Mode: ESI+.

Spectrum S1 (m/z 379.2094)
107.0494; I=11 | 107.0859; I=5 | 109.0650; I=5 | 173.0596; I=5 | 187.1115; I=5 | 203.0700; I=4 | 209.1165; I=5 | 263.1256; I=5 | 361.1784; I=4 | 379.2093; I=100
Small ions: 109.0650 C7H9O+, 107.0859 C8H11+, 107.0494 C7H7O+. Formula: undetermined. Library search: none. tR 3.3 min.

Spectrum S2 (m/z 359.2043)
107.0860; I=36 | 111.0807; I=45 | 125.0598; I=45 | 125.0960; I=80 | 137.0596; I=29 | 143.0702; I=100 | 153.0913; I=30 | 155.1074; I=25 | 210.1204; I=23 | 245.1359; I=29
Small ions: 153.0913 C9H13O2+, 143.0702 C7H11O3+, 125.0960 C8H13O+, 125.0598 C7H9O2+, 111.0807 C7H11O+, 107.0860 C8H11+. Formula: undetermined. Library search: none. tR 3.4 min.

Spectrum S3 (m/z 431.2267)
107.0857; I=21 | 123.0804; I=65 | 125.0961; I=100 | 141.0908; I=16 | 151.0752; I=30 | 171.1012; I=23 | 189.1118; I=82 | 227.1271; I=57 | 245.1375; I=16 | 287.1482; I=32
Small ions: 141.0908 C8H13O2+, 125.0961 C8H13O+, 123.0804 C8H11O+, 107.0857 C8H11+. Formula: undetermined. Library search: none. tR 3.4 min.

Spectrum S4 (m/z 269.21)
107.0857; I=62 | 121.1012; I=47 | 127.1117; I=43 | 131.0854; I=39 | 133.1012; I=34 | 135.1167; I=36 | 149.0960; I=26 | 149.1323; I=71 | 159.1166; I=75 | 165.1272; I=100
Small ions: 165.1272 C11H17O+, 149.1323 C11H17+, 135.1167 C10H15+, 127.1117 C8H15O+, 107.0857 C8H11+. Formula: undetermined. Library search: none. tR 3.5 min.

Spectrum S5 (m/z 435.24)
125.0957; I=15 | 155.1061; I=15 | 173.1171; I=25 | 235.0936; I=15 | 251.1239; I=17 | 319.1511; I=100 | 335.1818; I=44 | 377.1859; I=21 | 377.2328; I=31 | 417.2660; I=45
Small ions: 173.1171 C9H17O3+. Formula: undetermined. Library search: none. tR 3.6 min.

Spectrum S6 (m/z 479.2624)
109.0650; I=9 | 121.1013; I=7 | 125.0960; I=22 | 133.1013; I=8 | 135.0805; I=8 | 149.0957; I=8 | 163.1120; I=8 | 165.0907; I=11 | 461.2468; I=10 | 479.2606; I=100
Small ions: 163.1120 C11H15O+, 135.0805 C9H11O+, 133.1013 C10H13+, 125.0960 C8H13O+, 109.0650 C7H9O+. Formula: undetermined. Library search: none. tR 3.7 min.

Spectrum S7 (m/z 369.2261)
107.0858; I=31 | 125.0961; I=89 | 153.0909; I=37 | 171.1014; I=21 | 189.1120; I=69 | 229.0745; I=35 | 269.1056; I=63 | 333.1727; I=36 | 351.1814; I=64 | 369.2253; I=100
Small ions: 171.1014 C9H15O3+, 125.0961 C8H13O+, 107.0858 C8H11+. Formula: undetermined. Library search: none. tR 3.8 min.

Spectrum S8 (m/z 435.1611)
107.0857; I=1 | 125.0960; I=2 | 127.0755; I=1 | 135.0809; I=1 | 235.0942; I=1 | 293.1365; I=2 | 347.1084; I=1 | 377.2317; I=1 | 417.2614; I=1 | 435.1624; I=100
Small ions: 135.0809 C9H11O+, 127.0755 C7H11O2+, 125.0960 C8H13O+, 107.0857 C8H11+. Formula: undetermined. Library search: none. tR 3.8 min.

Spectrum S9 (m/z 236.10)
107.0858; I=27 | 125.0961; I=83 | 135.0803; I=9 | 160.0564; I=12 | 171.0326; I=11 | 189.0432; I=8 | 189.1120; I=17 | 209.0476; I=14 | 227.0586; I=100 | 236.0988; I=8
Formula: undetermined. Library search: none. tR 3.9 min.

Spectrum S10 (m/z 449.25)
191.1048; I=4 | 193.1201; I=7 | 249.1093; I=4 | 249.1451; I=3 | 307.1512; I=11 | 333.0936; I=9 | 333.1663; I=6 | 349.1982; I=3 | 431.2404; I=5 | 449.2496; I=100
Formula: undetermined. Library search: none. tR 3.9 min.

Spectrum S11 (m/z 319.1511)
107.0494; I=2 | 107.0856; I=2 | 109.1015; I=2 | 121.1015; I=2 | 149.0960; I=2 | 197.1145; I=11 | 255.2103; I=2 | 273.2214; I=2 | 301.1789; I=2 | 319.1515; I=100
Small ions: 149.0960 C10H13O+, 109.1015 C8H13+, 107.0856 C8H11+, 107.0494 C7H7O+. Formula: undetermined. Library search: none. tR 4.0 min.

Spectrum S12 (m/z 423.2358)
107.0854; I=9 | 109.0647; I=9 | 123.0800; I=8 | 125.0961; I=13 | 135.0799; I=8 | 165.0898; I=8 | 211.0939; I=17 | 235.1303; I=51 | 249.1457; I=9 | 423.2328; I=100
Small ions: 125.0961 C8H13O+, 109.0647 C7H9O+, 107.0854 C8H11+. Formula: undetermined. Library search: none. tR 4.0 min.

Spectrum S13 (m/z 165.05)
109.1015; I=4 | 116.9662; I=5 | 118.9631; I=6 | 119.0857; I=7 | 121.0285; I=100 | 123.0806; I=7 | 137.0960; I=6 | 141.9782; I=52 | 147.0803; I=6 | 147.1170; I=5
Formula: undetermined. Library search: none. tR 4.1 min.

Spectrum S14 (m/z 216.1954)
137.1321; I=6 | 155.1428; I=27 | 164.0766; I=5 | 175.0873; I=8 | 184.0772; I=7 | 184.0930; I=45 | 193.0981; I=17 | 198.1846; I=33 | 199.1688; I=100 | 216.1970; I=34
Small ions: 155.1428 C10H19O+. Formula: undetermined. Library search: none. tR 4.1 min.

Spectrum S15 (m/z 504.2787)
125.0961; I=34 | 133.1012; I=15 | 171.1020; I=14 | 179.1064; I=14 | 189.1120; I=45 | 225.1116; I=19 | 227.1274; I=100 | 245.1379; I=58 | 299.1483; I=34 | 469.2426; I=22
Small ions: 171.1020 C9H15O3+, 133.1012 C10H13+, 125.0961 C8H13O+. Formula: undetermined. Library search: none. tR 4.1 min.

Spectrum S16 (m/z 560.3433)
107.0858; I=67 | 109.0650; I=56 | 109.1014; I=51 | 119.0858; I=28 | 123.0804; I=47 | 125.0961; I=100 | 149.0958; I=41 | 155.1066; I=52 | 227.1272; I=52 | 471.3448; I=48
Small ions: 155.1066 C9H15O2+, 149.0958 C10H13O+, 125.0961 C8H13O+, 123.0804 C8H11O+, 119.0858 C9H11+, 109.1014 C8H13+, 109.0650 C7H9O+, 107.0858 C8H11+. Formula: undetermined. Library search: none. tR 4.1 min.

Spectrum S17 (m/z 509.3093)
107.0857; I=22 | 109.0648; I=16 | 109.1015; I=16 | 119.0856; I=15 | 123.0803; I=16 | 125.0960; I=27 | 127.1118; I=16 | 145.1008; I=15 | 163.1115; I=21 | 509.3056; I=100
Small ions: 163.1115 C11H15O+, 145.1008 C11H13+, 127.1118 C8H15O+, 125.0960 C8H13O+, 123.0803 C8H11O+, 119.0856 C9H11+, 109.1015 C8H13+, 109.0648 C7H9O+, 107.0857 C8H11+. Formula: undetermined. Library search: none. tR 4.2 min.

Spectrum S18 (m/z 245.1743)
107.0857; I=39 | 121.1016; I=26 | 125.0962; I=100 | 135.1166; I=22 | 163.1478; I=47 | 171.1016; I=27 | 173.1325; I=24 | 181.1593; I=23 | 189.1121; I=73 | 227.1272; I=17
Small ions: 171.1016 C9H15O3+, 125.0962 C8H13O+. Formula: undetermined. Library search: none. tR 4.2 min.

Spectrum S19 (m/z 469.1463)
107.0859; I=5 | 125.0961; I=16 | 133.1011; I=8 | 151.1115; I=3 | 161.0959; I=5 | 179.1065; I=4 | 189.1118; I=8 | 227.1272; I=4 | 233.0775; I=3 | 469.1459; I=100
Small ions: 151.1115 C10H15O+, 133.1011 C10H13+, 125.0961 C8H13O+, 107.0859 C8H11+. Formula: undetermined. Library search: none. tR 4.2 min.

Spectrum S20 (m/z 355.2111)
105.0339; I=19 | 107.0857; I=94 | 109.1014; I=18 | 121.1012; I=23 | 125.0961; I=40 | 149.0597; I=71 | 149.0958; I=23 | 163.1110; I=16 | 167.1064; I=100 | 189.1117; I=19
Small ions: 149.0958 C10H13O+, 125.0961 C8H13O+, 109.1014 C8H13+, 107.0857 C8H11+. Formula: undetermined. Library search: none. tR 4.2 min.

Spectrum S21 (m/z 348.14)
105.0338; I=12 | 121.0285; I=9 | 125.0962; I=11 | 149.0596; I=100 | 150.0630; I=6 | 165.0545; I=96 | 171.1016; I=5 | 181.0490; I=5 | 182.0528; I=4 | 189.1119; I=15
Small ions: 125.0962 C8H13O+. Formula: undetermined. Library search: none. tR 4.2 min.

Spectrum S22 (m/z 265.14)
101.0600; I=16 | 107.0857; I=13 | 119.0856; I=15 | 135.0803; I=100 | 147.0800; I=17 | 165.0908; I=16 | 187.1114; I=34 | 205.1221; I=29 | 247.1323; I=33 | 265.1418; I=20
Small ions: 107.0857 C8H11+, 101.0600 C5H9O2+. Formula: undetermined. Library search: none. tR 4.2 min.

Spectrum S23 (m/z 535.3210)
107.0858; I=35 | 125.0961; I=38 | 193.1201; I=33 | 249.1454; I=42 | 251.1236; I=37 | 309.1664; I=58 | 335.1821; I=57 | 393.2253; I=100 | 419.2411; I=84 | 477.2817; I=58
Small ions: 125.0961 C8H13O+, 107.0858 C8H11+. Formula: undetermined. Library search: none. tR 4.3 min.

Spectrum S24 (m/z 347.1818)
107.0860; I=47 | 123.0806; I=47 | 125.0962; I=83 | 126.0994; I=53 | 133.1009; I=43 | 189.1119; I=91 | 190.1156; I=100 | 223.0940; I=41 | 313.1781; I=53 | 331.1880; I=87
Small ions: 133.1009 C10H13+, 125.0962 C8H13O+, 123.0806 C8H11O+, 107.0860 C8H11+. Formula: undetermined. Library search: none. tR 4.3 min.

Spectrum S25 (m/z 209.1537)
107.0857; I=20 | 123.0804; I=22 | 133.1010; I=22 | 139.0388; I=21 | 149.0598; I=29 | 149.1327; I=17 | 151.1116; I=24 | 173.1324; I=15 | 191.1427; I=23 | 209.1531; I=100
Small ions: 151.1116 C10H15O+, 149.1327 C11H17+, 133.1010 C10H13+, 123.0804 C8H11O+, 107.0857 C8H11+. Formula: undetermined. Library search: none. tR 4.3 min.

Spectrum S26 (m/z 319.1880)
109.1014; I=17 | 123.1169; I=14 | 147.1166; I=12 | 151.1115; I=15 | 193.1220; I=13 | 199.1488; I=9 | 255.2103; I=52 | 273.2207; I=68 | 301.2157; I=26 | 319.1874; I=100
Small ions: 151.1115 C10H15O+, 147.1166 C11H15+, 123.1169 C9H15+, 109.1014 C8H13+. Formula: undetermined. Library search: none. tR 4.3 min.

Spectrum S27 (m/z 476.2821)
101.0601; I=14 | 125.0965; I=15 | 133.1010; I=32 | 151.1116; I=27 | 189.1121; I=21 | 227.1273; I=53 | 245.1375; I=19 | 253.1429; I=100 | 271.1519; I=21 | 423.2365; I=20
Small ions: 151.1116 C10H15O+, 133.1010 C10H13+, 125.0965 C8H13O+, 101.0601 C5H9O2+. Formula: undetermined. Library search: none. tR 4.3 min.

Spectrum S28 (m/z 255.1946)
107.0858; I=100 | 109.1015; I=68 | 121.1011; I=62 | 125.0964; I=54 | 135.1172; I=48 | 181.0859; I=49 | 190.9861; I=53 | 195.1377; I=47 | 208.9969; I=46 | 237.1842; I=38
Small ions: 135.1172 C10H15+, 125.0964 C8H13O+, 109.1015 C8H13+, 107.0858 C8H11+. Formula: undetermined. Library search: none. tR 4.3 min.

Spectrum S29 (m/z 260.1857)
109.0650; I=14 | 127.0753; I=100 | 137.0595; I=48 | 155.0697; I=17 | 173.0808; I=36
Small ions: 127.0753 C7H11O2+. Formula: undetermined. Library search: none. tR 4.4 min.

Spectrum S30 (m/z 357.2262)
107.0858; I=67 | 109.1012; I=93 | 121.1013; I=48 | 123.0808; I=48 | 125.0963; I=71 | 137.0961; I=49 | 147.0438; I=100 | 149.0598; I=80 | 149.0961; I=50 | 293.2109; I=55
Small ions: 149.0961 C10H13O+, 137.0961 C9H13O+, 125.0963 C8H13O+, 123.0808 C8H11O+, 109.1012 C8H13+, 107.0858 C8H11+. Formula: undetermined. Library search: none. tR 4.4 min.

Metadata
Listed for the study as a whole: Homo sapiens, Felis catus
Instrument: qExactive
Extract: 70% methanol swab extract
Method: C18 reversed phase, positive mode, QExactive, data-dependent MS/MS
Project: Fermentation Festival Samples GNPS
Keywords: Fermentation
Repository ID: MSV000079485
